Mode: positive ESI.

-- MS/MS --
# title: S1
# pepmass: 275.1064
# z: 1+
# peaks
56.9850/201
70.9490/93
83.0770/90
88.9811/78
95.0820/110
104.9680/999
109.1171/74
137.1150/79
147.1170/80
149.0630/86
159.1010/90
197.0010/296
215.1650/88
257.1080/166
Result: Formula: undetermined. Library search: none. Observed at 50.7 min.

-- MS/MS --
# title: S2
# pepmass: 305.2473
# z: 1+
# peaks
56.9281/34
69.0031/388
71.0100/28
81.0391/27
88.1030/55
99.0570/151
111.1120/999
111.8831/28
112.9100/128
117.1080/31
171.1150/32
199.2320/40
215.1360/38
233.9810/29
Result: Ion formula probably C20H33O2+. Some main peaks are unassigned, so the spectrum may be mixed. Observed at 50.7 min.

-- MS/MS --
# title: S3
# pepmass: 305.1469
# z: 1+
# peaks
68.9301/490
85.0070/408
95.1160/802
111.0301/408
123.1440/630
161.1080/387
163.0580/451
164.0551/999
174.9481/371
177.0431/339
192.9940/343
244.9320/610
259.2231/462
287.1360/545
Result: Ion formula probably C14H22N2NaO4+. Another ion of the same compound would help confirm this. Some main peaks are unassigned, so the spectrum may be mixed. Observed at 50.7 min.

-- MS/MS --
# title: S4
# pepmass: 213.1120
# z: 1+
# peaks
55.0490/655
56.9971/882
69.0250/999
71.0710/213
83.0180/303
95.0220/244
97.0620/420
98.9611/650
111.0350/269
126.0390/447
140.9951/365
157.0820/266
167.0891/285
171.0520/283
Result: Ion formula probably C11H17O4+. Some main peaks are unassigned, so the spectrum may be mixed. Observed at 50.8 min.

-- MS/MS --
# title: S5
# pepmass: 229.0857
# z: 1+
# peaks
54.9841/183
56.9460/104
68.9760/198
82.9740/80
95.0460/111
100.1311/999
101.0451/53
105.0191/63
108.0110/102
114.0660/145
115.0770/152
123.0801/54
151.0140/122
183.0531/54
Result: Formula: undetermined. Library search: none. Observed at 50.8 min.

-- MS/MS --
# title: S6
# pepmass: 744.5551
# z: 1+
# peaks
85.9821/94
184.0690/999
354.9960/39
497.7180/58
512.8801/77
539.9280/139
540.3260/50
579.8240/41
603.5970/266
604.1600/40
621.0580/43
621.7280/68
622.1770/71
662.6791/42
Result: Ion formula probably C41H79NO8P+. Observed at 50.8 min.

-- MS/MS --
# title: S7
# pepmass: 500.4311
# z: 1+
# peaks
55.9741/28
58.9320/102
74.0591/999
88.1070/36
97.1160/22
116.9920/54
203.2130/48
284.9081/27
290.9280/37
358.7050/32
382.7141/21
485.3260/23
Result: Ion formula probably C29H58NO5+. Observed at 50.9 min.
Peak assignments: 74.0591 = C3H8NO+

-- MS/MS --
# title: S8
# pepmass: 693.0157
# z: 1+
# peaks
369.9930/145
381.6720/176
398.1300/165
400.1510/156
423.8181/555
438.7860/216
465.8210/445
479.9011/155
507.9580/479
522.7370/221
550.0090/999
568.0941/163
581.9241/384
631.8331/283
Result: Likely inorganic or metal-containing ion. Observed at 50.9 min.

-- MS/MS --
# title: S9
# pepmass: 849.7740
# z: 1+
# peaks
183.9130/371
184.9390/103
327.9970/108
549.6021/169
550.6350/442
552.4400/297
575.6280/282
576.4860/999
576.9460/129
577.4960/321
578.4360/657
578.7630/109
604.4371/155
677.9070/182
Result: Ion formula probably C53H102NO6+. What was isolated is the M+1 isotope of that ion. Observed at 50.9 min.

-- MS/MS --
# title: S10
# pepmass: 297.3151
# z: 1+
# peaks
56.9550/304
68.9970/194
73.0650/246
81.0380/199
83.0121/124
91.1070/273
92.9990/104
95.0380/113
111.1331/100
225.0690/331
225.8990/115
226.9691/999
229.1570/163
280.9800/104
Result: Ion formula probably C20H41O+. Some main peaks are unassigned, so the spectrum may be mixed. Observed at 50.9 min.

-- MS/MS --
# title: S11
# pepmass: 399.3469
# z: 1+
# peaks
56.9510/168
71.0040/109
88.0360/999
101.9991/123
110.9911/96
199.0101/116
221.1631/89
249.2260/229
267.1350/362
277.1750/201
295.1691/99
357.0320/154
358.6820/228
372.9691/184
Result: Ion formula probably C24H47O4+. Some main peaks are unassigned, so the spectrum may be mixed. Observed at 50.9 min.

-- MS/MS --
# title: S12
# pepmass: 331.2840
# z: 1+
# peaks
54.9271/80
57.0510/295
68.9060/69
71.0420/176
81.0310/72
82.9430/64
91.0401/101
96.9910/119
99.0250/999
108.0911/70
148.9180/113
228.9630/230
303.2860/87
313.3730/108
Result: Formula: undetermined. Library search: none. Observed at 50.9 min.

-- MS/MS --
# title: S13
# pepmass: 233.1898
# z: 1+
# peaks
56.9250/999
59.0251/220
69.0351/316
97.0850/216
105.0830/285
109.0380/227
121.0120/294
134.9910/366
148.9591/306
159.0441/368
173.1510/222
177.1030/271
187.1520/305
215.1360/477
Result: Formula: undetermined. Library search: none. Observed at 51.0 min.

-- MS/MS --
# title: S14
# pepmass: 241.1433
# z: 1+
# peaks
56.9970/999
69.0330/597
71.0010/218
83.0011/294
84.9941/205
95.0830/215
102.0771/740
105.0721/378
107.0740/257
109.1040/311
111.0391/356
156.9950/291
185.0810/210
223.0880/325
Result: Ion formula probably C13H21O4+. Some main peaks are unassigned, so the spectrum may be mixed. Observed at 51.0 min.

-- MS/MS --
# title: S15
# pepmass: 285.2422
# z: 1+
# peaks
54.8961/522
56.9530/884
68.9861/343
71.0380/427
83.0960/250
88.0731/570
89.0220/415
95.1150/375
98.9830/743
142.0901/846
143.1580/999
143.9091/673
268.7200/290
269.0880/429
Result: Formula: undetermined. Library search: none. Observed at 51.0 min.

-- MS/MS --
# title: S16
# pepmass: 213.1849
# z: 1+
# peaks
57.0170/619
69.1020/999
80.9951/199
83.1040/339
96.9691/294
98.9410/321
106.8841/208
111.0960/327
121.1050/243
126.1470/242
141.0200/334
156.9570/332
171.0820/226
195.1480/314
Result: Ion formula probably C13H25O2+. Some main peaks are unassigned, so the spectrum may be mixed. Observed at 51.1 min.

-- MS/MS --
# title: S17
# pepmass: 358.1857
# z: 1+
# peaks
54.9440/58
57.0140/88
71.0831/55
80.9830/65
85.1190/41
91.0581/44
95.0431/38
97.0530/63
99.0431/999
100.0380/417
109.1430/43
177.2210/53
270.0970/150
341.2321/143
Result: Ion formula probably C17H28NO7+. Observed at 51.1 min.
Peak assignments: 99.0431 = C5H7O2+; 270.0970 = C12H16NO6+ loss of C5H12O

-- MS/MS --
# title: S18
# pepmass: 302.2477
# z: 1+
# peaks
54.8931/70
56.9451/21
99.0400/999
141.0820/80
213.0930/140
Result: Ion formula probably C20H32NO+. Some main peaks are unassigned, so the spectrum may be mixed. Observed at 51.1 min.

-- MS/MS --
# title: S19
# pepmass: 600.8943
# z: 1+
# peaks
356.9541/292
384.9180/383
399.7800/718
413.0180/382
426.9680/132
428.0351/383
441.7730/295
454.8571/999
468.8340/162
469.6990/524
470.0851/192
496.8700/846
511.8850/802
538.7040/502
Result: Likely inorganic or metal-containing ion. Observed at 51.2 min.

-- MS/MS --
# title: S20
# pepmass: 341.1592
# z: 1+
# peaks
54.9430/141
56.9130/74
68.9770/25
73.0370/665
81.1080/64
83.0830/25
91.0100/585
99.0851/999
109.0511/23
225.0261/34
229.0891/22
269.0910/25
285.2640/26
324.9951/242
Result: Ion formula probably C17H25O7+. Another ion of the same compound would help confirm this. Some main peaks are unassigned, so the spectrum may be mixed. Observed at 51.2 min.

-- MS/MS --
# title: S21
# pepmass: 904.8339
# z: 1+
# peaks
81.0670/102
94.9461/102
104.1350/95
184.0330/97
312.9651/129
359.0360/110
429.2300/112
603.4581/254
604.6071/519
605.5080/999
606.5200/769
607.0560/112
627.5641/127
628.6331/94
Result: Ion formula probably C57H110NO6+. Observed at 51.2 min.

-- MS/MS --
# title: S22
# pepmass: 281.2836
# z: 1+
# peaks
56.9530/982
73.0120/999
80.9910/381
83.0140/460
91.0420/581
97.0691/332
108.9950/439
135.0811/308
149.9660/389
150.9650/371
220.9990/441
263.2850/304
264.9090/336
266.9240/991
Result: Formula: undetermined. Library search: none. Observed at 51.3 min.

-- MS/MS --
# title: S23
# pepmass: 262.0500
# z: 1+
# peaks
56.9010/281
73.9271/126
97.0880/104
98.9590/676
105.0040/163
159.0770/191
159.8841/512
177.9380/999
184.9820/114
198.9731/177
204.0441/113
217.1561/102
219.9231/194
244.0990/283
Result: Likely inorganic or metal-containing ion. Observed at 51.3 min.

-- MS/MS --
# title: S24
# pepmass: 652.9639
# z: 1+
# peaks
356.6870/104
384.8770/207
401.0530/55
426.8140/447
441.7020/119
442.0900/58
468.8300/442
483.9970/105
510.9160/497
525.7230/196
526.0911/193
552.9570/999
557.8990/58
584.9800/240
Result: Likely inorganic or metal-containing ion. Observed at 51.4 min.

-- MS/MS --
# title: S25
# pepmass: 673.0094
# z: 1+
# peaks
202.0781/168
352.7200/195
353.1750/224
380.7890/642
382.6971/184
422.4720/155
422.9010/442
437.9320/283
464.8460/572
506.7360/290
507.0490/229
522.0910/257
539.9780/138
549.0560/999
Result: Likely inorganic or metal-containing ion. Observed at 51.4 min.

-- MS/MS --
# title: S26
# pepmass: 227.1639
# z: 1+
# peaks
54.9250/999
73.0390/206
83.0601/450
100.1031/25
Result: Formula: undetermined. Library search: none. Observed at 51.4 min.

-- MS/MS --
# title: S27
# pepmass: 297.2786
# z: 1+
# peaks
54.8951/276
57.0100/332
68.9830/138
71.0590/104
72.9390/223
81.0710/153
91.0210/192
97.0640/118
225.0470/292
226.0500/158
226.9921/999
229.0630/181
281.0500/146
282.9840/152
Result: Ion formula probably C19H37O2+. Some main peaks are unassigned, so the spectrum may be mixed. Observed at 51.5 min.

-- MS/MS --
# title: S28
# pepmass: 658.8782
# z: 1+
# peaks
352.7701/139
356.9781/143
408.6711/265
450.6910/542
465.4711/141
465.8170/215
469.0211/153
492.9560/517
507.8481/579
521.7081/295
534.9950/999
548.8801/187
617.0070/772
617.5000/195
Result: Likely inorganic or metal-containing ion. Observed at 51.5 min.

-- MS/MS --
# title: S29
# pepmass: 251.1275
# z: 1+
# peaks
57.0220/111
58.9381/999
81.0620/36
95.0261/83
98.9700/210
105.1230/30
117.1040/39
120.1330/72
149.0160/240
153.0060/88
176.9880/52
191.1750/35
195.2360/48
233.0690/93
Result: Ion formula probably C14H19O4+. Another ion of the same compound would help confirm this. Some main peaks are unassigned, so the spectrum may be mixed. Observed at 51.5 min.

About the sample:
Organism: Homo sapiens
Mass spectrometer: Orbitrap Eclipse
Preparation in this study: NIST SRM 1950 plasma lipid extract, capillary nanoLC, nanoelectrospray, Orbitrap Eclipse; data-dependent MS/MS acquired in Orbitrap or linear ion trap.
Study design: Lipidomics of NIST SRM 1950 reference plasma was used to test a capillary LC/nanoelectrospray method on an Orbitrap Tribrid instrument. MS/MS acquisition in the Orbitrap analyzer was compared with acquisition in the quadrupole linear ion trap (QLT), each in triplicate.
Method: MS/MS in quadrupole linear ion trap
Material: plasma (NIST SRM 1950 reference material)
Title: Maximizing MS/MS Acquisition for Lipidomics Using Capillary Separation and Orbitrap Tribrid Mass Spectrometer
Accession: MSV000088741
